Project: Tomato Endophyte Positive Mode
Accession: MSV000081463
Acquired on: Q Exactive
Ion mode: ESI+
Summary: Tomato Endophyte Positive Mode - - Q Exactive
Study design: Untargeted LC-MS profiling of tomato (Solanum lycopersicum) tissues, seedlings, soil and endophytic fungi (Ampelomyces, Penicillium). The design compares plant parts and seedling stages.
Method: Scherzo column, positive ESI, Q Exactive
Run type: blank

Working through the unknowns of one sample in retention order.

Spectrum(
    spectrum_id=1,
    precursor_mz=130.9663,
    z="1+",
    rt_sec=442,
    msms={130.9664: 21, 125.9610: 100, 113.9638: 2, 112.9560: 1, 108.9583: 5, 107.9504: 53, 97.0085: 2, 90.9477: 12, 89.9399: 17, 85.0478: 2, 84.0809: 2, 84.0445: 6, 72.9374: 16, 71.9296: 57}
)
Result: Reads as inorganic or metal-containing ion.

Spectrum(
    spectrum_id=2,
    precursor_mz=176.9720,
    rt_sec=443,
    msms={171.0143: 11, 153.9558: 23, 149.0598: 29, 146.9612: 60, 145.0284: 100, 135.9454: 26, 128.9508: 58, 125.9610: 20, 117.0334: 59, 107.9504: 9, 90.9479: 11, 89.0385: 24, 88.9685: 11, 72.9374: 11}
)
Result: Reads as inorganic or metal-containing ion.

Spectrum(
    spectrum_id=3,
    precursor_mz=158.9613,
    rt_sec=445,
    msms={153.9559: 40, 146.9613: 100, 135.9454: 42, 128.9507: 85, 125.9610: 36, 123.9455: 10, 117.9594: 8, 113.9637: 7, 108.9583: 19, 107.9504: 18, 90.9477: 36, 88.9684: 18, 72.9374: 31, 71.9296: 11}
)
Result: Reads as inorganic or metal-containing ion.
